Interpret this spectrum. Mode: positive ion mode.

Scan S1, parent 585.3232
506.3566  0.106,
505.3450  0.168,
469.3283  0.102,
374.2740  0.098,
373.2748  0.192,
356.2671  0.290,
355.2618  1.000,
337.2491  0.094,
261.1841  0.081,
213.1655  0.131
[M+H]+ of C30H48O11; a weak lead is Cholic acid glucuronide, CC(CCC(=O)O)C1CCC2C3C(O)CC4CC(OC5OC(C(=O)O)C(O)C(O)C5O)CCC4(C)C3CC(O)C12C or something close to it. Likely class: Steroids and steroid derivatives. Observed at 303 s.
Candidates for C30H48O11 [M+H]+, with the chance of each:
  Cholic acid glucuronide, CC(CCC(=O)O)C1CCC2C3C(O)CC4CC(OC5OC(C(=O)O)C(O)C(O)C5O)CCC4(C)C3CC(O)C12C 0.14
  hyocholoyl-24-O-(beta-glucuronate), CC(CCC(=O)OC1OC(C(=O)O)C(O)C(O)C1O)C1CCC2C3C(O)C(O)C4CC(O)CCC4(C)C3CCC12C 0.04
  hyocholate 6-O-(beta-glucuronate), CC(CCC(=O)O)C1CCC2C3C(O)C(OC4OC(C(=O)O)C(O)C(O)C4O)C4CC(O)CCC4(C)C3CCC12C 0.03
  not listed 0.79
Assigned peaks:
  261.1841 C17H25O2+
  355.2618 C24H35O2+
  373.2748 C24H37O3+

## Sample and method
Source: Mus musculus
Instrument: maXis
Genotype: specific pathogen free
Method: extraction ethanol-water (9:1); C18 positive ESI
Extract: ethanol-water (9:1)
Sex: female
Health: healthy
Study: 3D Germ Free and Specific Pathogen Free Mice
MassIVE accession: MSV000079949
